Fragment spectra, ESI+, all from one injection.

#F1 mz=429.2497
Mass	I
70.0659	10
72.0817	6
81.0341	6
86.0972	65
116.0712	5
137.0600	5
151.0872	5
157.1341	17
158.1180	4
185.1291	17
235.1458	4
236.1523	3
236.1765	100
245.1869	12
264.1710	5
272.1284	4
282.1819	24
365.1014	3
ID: By mass alone: 157.1341 C8H17N2O+, 151.0872 C8H11N2O+, 116.0712 C5H10NO2+, 86.0972 C5H12N+, 81.0341 C5H5O+, 72.0817 C4H10N+, 70.0659 C4H8N+. Often a marker: 86.0972 (leucine or isoleucine immonium); isomers are possible. Candidate ion formulas, none certain: C23H33N4O4+ (score 0.36, explains 95%). Retention time: 9.0 min.

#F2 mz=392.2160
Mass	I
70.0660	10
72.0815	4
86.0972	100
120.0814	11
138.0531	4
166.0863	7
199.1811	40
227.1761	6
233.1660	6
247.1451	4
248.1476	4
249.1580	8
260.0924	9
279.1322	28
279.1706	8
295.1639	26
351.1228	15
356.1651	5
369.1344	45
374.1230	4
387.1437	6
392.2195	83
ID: By mass alone: 120.0814 C8H10N+, 86.0972 C5H12N+, 70.0660 C4H8N+. Often a marker: 86.0972 (leucine or isoleucine immonium); isomers are possible. Retention time: 9.0 min.

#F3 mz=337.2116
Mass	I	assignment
70.0659	21	C4H8N+
84.0816	49	C5H10N+
84.9603	11
86.0972	42	C5H12N+
110.0608	57	C6H8NO+
111.0922	13	C6H11N2+
120.0813	34	C8H10N+
132.1024	22	C6H14NO2+
136.0764	28	C8H10NO+
144.1021	10	C7H14NO2+
162.0920	13	C10H12NO+
163.0759	16	C10H11O2+
166.0869	12	C9H12NO2+
178.0871	34	C10H12NO2+
225.0726	18
252.1214	22
291.1369	19
291.1712	12	C16H23N2O3+ (C2H6O lost)
305.0821	9
315.1243	17
319.1035	11
337.2136	100	precursor
ID: Ion formula probably C18H29N2O4+. A better scan would help confirm this. Confidence 0.63. Retention time: 9.0 min.

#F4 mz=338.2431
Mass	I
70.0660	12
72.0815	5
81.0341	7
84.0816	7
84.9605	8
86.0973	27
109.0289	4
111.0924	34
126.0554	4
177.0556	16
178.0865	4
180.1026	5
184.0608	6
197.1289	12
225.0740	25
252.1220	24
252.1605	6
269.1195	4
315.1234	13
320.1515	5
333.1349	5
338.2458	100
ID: By mass alone: 126.0554 C6H8NO2+, 111.0924 C6H11N2+, 109.0289 C6H5O2+, 86.0973 C5H12N+, 84.0816 C5H10N+, 81.0341 C5H5O+, 72.0815 C4H10N+, 70.0660 C4H8N+. Often a marker: 86.0973 (leucine or isoleucine immonium), 84.0816 (lysine or pipecolate immonium), 70.0660 (proline immonium); isomers are possible. Retention time: 9.0 min.

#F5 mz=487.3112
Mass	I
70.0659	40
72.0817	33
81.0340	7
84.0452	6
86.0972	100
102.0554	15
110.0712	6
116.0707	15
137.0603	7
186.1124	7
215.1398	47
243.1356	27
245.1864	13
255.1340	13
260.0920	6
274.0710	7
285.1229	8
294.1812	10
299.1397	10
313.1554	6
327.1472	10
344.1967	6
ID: By mass alone: 116.0707 C5H10NO2+, 110.0712 C5H8N3+, 102.0554 C4H8NO2+, 86.0972 C5H12N+, 84.0452 C4H6NO+, 81.0340 C5H5O+, 70.0659 C4H8N+. Often a marker: 86.0972 (leucine or isoleucine immonium), 70.0659 (proline immonium); isomers are possible. Retention time: 9.0 min.

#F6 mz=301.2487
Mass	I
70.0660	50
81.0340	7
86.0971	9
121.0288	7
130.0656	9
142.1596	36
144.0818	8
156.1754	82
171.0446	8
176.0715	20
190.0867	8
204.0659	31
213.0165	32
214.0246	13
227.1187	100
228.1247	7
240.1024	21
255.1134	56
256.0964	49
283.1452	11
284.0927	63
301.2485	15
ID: By mass alone: 156.1754 C10H22N+, 142.1596 C9H20N+, 86.0971 C5H12N+, 81.0340 C5H5O+, 70.0660 C4H8N+. Often a marker: 70.0660 (proline immonium); isomers are possible. Retention time: 9.0 min.

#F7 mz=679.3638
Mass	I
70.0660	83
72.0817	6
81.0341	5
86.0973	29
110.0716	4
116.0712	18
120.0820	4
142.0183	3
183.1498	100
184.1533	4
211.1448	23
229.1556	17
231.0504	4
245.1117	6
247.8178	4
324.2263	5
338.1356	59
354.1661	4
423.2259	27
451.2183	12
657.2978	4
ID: By mass alone: 116.0712 C5H10NO2+, 86.0973 C5H12N+, 72.0817 C4H10N+, 70.0660 C4H8N+. Often a marker: 86.0973 (leucine or isoleucine immonium), 70.0660 (proline immonium); isomers are possible. Retention time: 9.0 min.

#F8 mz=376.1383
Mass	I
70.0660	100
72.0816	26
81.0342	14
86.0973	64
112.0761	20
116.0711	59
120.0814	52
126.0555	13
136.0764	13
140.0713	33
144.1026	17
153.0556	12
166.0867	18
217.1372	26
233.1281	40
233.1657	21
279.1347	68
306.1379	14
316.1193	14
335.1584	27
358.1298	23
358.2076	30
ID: Mass differences fit H2O to 358.1298, C2H4O2 to 316.1193. By mass alone: 153.0556 C8H9O3+, 144.1026 C7H14NO2+, 140.0713 C7H10NO2+, 136.0764 C8H10NO+, 126.0555 C6H8NO2+, 120.0814 C8H10N+, 116.0711 C5H10NO2+, 112.0761 C6H10NO+, 86.0973 C5H12N+, 81.0342 C5H5O+, 72.0816 C4H10N+, 70.0660 C4H8N+. Often a marker: 120.0814 (phenylalanine immonium), 86.0973 (leucine or isoleucine immonium), 70.0660 (proline immonium); isomers are possible. Retention time: 9.0 min.

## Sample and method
Source given for the study: cereal vinegar sediment (food)
MS platform: Q Exactive HF-X
Method: positive mode, HSS T3, Q Exactive HF-X
Material: cereal vinegar sediment
Extract: 80% methanol
Data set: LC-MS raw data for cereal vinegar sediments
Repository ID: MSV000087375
